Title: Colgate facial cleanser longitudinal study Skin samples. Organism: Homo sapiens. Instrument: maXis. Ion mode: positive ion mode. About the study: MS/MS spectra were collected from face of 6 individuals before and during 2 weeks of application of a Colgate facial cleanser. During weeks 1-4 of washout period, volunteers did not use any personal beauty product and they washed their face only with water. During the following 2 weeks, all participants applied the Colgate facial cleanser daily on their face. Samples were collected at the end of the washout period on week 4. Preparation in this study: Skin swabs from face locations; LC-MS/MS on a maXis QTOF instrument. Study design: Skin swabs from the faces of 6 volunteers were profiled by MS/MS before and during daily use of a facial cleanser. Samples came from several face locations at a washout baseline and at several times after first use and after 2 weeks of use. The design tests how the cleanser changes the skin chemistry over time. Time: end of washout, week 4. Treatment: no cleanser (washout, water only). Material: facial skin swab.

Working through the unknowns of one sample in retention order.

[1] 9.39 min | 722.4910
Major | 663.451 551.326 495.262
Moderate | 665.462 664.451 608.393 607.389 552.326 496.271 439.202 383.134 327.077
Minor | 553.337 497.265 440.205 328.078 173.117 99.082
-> Tentative composition C44H69NO5P+. (p = 0.58).
Assigned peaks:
  664.451 C41H63NO4P+ (C3H6O lost)
  663.451 C42H64O4P+ (C2H5NO lost)
  607.389 C38H56O4P+
  551.326 C34H48O4P+
  495.262 C30H40O4P+
  439.202 C26H32O4P+
  327.077 C18H16O4P+

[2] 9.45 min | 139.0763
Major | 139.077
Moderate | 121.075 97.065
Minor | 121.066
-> Tentative composition C8H11O2+. A better scan would help confirm this.

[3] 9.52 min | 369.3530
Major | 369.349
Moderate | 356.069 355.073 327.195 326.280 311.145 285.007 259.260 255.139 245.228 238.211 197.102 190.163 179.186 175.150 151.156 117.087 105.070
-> Tentative composition C27H45+. A better scan would help confirm this. Much of the strong signal is not assigned to this ion.

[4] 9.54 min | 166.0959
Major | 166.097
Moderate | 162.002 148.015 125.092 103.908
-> Tentative composition C8H12N3O+. A better scan would help confirm this.

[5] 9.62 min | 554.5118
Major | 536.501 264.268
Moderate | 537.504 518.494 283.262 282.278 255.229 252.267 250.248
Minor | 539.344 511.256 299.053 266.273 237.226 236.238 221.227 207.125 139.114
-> Probably Cer 34:1;O3, C34H67NO4, as [M+H]+. A better scan would help confirm this. (p = 0.70).
Assigned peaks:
  536.501 C34H66NO3+ (H2O lost)
  518.494 C34H64NO2+ (2 H2O lost)
  283.262 C18H35O2+
  282.278 C18H36NO+
  264.268 C18H34N+
  255.229 C16H31O2+
  252.267 C17H34N+
  236.238 C16H30N+
  221.227 C16H29+

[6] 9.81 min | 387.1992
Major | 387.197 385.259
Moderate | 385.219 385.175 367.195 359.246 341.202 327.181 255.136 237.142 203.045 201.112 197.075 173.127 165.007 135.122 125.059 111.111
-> Mass differences fit HF to 367.195.

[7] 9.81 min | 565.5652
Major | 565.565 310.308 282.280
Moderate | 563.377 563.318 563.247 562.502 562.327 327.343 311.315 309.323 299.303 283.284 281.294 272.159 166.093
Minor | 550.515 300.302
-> Tentative composition C36H73N2O2+. (p = 0.79).
Chance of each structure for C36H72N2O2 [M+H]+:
  N-[2-(hexadecanoylamino)ethyl]octadecanamide, CCCCCCCCCCCCCCCCCC(=O)NCCNC(=O)CCCCCCCCCCCCCCC 20%
  N-[4-(hexadecanoylamino)butyl]hexadecanamide, CCCCCCCCCCCCCCCC(=O)NCCCCNC(=O)CCCCCCCCCCCCCCC 11%
  none of these 69%
Assigned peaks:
  565.565 C36H73N2O2+ precursor
  310.308 C20H40NO+
  299.303 C18H39N2O+
  282.280 C18H36NO+
  281.294 C18H37N2+

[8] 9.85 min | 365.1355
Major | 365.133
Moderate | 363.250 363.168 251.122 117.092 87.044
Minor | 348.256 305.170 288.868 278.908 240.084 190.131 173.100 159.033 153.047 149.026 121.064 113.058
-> Tentative composition C20H22NaO5+. This ion alone may not settle the call.

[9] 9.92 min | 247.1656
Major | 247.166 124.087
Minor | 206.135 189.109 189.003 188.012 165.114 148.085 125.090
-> Tentative composition C12H19N6+. A better scan would help confirm this. (p = 0.90).
Assigned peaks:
  247.166 C12H19N6+ precursor
  124.087 C6H10N3+

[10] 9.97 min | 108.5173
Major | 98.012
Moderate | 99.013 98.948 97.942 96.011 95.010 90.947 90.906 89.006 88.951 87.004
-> Likely inorganic or metal-containing ion. A better scan would help confirm this. (p = 0.71)

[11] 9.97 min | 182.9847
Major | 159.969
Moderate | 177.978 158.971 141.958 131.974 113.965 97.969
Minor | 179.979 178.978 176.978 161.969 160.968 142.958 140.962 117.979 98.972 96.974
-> Likely inorganic or metal-containing ion. (p = 0.80)

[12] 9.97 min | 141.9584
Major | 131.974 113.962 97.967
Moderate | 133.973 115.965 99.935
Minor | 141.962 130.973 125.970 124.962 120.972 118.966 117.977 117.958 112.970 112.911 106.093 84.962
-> Likely inorganic or metal-containing ion. (p = 0.80)

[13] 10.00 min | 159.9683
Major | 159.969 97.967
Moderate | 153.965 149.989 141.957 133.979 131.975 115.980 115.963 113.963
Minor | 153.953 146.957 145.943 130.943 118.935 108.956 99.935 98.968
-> Tentative composition C4H2NO4S+. A better scan would help confirm this.
